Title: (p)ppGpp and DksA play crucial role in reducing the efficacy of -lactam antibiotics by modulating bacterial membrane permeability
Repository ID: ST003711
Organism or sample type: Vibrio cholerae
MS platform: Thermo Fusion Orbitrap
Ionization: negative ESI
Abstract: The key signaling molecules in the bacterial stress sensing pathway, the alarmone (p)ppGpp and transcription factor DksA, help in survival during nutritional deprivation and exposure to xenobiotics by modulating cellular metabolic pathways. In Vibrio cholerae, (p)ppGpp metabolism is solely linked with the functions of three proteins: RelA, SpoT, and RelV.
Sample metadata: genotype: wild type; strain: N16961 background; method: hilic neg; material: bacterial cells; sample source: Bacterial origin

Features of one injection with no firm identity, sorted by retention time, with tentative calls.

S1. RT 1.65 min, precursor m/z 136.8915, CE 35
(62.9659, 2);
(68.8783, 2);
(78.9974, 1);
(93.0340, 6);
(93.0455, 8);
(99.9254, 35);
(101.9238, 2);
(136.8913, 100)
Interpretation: Likely inorganic or metal-containing ion. A better scan would help confirm this.

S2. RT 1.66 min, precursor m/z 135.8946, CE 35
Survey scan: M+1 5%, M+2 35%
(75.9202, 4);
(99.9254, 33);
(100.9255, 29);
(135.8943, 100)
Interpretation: Likely inorganic or metal-containing ion.

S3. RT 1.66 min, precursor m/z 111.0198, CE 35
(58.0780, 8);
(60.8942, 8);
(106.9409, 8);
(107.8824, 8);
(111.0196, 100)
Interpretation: Likely inorganic or metal-containing ion. The spectrum may be mixed.

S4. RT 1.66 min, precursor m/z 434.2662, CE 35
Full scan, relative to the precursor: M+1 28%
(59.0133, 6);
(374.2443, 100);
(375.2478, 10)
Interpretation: Ion C23H36N3O5-, likely [M+CH3COO]- of C21H33N3O3; structure open.
Fragment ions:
- 374.2443: C21H32N3O3- loss of C2H4O2
- 59.0133: C2H3O2-
Candidates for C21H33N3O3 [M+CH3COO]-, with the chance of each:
- 31% CC(C)(C)C(=O)Nc1cc(NC(=O)C(C)(C)C)cc(NC(=O)C(C)(C)C)c1
- 4% N-[3,5-bis(3-methylbutanoylamino)phenyl]-3-methylbutanamide, CC(C)CC(=O)Nc1cc(NC(=O)CC(C)C)cc(NC(=O)CC(C)C)c1
- 65% not listed

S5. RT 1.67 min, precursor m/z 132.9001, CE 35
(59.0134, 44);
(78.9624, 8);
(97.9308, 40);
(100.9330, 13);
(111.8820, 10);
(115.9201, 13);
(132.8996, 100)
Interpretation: Likely inorganic or metal-containing ion.

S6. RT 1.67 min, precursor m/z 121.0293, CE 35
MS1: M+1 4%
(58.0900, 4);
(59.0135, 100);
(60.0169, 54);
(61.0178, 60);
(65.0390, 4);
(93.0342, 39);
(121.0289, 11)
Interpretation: Ion C7H5O2-, likely [M-H]- of C7H6O2; structure open.

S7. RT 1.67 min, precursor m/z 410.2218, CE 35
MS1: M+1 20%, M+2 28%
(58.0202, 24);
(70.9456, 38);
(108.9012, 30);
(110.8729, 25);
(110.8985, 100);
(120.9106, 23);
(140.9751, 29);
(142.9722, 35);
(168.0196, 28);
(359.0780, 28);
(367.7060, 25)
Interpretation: Ion formula probably C21H33ClN3O3-. This ion alone may not settle the call. Some main peaks are unassigned, so the spectrum may be mixed.

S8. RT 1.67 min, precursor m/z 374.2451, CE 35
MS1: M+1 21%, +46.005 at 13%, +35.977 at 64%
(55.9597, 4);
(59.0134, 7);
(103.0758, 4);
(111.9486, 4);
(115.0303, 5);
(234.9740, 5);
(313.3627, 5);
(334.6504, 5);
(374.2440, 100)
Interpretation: Ion formula probably C21H32N3O3-. This ion alone may not settle the call.

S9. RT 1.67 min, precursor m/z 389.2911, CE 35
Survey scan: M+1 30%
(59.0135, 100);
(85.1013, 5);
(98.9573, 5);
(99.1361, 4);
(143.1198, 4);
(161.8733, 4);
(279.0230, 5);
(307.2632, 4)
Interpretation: Ion formula probably C21H41O6-.
Fragment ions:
- 307.2632: C20H35O2- loss of CH6O4
- 85.1013: C6H13-
- 59.0135: C2H3O2-

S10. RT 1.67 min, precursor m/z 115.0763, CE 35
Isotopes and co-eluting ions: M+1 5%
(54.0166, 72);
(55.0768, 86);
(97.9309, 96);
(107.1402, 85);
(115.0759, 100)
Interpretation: Ion formula probably C6H11O2-. A better scan would help confirm this. Some main peaks are unassigned, so the spectrum may be mixed.

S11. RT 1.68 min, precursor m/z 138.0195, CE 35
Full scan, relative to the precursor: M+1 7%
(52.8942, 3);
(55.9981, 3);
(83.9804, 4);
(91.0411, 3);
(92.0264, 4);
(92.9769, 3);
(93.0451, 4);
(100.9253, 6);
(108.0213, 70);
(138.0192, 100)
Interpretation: The ion is C6H4NO3-. A better scan would help confirm this.

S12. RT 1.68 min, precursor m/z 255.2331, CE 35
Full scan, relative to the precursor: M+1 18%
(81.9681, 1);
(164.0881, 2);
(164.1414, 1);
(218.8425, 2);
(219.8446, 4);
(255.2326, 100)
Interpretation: Ion formula probably C16H31O2-. A better scan would help confirm this.

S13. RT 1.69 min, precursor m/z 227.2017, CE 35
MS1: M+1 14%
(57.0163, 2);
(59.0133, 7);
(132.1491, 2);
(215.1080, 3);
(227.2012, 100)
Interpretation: Ion C14H27O2-, likely [M-H]- of C14H28O2; structure open.

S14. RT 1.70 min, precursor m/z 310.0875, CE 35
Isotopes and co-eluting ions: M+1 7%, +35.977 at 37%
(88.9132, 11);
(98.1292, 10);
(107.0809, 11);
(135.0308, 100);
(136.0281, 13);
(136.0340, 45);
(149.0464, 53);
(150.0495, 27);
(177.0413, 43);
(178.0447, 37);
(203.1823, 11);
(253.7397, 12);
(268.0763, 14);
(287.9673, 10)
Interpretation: Ion C12H13N4O6-, likely [M-H]- of C12H14N4O6; structure open. The selected precursor is its M+1 isotope peak.

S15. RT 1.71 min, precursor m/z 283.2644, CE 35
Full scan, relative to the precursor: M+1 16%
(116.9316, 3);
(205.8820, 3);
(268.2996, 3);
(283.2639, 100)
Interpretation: Ion formula probably C18H35O2-.
